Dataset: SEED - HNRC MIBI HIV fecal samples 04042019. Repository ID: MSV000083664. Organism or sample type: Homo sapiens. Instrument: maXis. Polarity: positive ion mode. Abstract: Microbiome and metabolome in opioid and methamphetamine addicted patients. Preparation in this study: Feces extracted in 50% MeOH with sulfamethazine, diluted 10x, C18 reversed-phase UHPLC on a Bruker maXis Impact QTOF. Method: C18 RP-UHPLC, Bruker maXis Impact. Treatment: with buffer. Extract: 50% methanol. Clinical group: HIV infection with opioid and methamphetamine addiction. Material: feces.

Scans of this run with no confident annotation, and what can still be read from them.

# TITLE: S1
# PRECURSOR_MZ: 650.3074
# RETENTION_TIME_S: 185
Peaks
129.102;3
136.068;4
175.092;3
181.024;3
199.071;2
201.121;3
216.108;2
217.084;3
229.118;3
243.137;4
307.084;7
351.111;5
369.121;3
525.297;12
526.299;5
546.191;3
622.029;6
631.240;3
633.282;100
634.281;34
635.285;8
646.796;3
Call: Mass differences fit NH3 to 633.282. Ranked ion formulas (unconfirmed): C32H48N3O9S+ (score 0.10, explains 86%); C36H42F2N3O6+ (score 0.09, explains 89%).

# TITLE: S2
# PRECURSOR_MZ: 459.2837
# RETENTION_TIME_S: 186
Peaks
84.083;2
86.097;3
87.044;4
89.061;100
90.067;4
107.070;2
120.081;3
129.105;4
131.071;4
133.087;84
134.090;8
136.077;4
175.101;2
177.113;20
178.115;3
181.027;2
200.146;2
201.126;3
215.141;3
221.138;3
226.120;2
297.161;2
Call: [M+H]+ of C20H42O11, probably decaethylene glycol, OCCOCCOCCOCCOCCOCCOCCOCCOCCOCCO. A better scan would help confirm this. (p = 0.74).
Candidates for C20H42O11 [M+H]+, with the chance of each: decaethylene glycol, OCCOCCOCCOCCOCCOCCOCCOCCOCCOCCO (0.74); something else (0.26)

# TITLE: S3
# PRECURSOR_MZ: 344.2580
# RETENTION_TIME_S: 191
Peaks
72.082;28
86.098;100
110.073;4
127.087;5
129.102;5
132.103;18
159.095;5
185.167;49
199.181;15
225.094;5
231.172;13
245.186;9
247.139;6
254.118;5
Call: Fragments: 199.181 C11H23N2O+, 132.103 C6H14NO2+, 72.082 C4H10N+. Likely formula C17H33N3O4 ([M+H]+, ion C17H34N3O4+). Much of the strong signal is not assigned to this ion.

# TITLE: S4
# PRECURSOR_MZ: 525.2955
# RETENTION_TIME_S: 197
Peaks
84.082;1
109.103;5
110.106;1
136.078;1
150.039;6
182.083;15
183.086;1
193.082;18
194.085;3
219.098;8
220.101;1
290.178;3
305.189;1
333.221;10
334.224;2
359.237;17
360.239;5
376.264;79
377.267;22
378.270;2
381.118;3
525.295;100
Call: Ranked ion formulas (unconfirmed): C30H41N2O6+ (score 0.10, explains 92%).

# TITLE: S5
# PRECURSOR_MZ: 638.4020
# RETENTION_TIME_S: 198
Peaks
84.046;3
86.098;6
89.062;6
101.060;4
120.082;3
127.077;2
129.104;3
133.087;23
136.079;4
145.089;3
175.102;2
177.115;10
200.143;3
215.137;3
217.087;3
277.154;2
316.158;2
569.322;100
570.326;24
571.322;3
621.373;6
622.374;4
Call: Best ion formula, uncertain: C27H60NO15+. A better scan would help confirm this.

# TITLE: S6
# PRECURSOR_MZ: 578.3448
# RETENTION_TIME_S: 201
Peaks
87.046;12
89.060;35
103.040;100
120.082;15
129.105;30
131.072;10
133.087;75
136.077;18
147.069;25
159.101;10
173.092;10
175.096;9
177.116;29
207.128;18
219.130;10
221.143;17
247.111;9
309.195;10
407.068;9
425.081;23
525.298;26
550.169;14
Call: Fragments with one fitting formula: 89.060 C4H9O2+. Possible markers: 89.060 (polyethylene glycol unit). Ranked ion formulas (unconfirmed): C28H53NO9P+ (score 0.11, explains 74%).

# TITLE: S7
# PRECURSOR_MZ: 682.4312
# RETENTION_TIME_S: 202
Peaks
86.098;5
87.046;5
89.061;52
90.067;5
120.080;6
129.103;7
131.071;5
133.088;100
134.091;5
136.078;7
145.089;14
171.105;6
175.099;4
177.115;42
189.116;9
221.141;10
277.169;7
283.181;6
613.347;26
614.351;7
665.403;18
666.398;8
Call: Mass differences fit NH3 to 665.403. Fragments with one fitting formula: 129.103 C6H13N2O+.

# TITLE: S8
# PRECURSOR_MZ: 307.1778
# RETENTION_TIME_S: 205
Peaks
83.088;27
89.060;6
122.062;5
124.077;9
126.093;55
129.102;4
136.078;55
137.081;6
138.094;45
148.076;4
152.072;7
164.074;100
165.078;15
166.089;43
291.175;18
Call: Fragments with one fitting formula: 124.077 C7H10NO+, 89.060 C4H9O2+.

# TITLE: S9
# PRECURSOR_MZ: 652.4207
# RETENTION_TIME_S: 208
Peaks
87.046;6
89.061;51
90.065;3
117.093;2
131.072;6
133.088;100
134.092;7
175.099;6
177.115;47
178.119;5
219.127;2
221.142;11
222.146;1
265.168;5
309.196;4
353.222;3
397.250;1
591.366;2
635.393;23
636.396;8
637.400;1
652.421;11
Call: Mass differences fit NH3 to 635.393. Best ion formula, uncertain: C32H62NO12+. This spectrum alone may not be enough to confirm it. (p = 0.64)

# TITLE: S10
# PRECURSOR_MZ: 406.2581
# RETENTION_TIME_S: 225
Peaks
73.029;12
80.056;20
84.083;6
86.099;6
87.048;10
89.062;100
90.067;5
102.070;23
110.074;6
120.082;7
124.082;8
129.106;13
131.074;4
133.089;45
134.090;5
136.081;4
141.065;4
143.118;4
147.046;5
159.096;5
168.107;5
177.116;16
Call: Fragments with one fitting formula: 120.082 C8H10N+, 73.029 C3H5O2+.

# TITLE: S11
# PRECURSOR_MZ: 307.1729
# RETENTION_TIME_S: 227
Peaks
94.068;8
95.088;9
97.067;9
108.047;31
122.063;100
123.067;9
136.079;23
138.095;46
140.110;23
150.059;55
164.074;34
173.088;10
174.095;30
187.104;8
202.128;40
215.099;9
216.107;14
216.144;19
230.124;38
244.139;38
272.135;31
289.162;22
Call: Mass differences fit H2O to 289.162, H2O + NH3 to 272.135.

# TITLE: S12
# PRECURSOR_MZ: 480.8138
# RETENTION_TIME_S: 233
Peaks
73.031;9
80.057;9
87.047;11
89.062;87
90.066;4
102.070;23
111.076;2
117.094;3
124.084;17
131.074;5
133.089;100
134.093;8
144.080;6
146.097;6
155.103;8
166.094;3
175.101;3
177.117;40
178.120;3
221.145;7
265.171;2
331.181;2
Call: Fragments with one fitting formula: 146.097 C10H12N+, 144.080 C10H10N+.

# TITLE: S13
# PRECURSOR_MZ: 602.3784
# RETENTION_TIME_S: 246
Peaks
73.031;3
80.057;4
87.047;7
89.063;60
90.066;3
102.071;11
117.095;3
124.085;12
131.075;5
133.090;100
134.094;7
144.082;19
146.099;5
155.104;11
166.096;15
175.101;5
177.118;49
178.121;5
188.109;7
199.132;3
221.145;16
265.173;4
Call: Best ion formula, uncertain: C27H56NO13+. A better scan would help confirm this. Much of the strong signal is not assigned to this ion.

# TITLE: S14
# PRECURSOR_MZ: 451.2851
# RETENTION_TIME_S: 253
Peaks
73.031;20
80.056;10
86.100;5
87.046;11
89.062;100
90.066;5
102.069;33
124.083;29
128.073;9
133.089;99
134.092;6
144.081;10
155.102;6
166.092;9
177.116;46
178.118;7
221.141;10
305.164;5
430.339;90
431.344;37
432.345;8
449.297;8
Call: Best ion formula, uncertain: C27H40NaO4+. This ion alone may not settle the call. Much of the strong signal is not assigned to this ion.

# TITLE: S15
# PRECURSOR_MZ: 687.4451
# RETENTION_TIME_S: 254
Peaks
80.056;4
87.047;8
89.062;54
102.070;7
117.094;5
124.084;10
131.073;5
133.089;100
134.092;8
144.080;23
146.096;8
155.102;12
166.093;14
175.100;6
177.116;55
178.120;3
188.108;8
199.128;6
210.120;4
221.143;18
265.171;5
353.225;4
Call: Fragments with one fitting formula: 146.096 C10H12N+, 144.080 C10H10N+.

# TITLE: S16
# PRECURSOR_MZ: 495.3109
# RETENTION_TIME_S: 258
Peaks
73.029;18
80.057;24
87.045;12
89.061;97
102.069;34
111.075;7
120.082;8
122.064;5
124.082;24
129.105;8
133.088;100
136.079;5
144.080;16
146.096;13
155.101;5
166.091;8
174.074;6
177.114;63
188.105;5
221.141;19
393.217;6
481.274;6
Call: Fragments with one fitting formula: 146.096 C10H12N+, 89.061 C4H9O2+, 73.029 C3H5O2+. Possible markers: 89.061 (polyethylene glycol unit).

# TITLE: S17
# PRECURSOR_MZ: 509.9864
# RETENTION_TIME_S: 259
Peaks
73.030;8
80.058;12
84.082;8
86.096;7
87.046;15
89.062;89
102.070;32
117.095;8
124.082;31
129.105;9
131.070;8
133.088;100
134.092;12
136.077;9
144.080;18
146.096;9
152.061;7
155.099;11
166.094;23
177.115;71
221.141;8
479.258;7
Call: Fragments with one fitting formula: 86.096 C5H12N+, 73.030 C3H5O2+.

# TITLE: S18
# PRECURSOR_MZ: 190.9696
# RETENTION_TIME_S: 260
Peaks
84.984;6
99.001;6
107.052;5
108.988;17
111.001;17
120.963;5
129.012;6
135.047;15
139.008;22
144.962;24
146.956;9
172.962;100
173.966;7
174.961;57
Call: Reads as inorganic or metal-containing ion. (p = 0.80)

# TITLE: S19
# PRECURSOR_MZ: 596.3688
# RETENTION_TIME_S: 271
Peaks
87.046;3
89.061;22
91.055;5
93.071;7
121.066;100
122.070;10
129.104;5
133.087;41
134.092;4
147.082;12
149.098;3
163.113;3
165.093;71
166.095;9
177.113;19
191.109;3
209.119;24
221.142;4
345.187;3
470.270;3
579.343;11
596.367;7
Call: Mass differences fit NH3 to 579.343. Ion formula C28H54NO12+; adduct and structure open. A better scan would help confirm this. Much of the strong signal is not assigned to this ion.

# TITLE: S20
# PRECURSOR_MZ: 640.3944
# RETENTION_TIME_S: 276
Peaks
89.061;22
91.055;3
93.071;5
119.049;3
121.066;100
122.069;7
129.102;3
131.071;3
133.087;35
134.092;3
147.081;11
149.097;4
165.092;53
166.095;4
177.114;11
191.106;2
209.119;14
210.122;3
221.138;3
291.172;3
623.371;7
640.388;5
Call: Main product ions: 147.081 C10H11O+, 121.066 C8H9O+, 93.071 C7H9+, 89.061 C4H9O2+. [M+NH4]+ of C30H54O13, probably OCCOCCOCCOCCOCCOCCOCCOCCOCCOCCOCCOCCOc1ccccc1. Likely class: Phenol ethers. (p = 0.74).
Candidates for C30H54O13 [M+NH4]+, with the chance of each: OCCOCCOCCOCCOCCOCCOCCOCCOCCOCCOCCOCCOc1ccccc1 (0.74); something else (0.26)

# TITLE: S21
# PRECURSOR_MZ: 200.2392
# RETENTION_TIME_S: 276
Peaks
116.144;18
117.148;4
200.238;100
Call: Best ion formula, uncertain: C13H30N+. Likely class: Organonitrogen compounds. A better scan would help confirm this. (p = 0.90)

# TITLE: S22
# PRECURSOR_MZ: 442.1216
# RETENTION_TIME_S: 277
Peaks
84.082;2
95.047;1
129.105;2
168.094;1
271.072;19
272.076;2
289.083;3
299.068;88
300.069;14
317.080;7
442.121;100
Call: [M+Na]+ of C20H19F2N3O5, probably Dolutegravir, CC1CCOC2Cn3cc(C(=O)NCc4ccc(F)cc4F)c(=O)c(O)c3C(=O)N12. Likely class: Pyridines and derivatives. (p = 0.87).
Candidates for C20H19F2N3O5 [M+Na]+, with the chance of each: Dolutegravir, CC1CCOC2Cn3cc(C(=O)NCc4ccc(F)cc4F)c(=O)c(O)c3C(=O)N12 (0.87); something else (0.13)
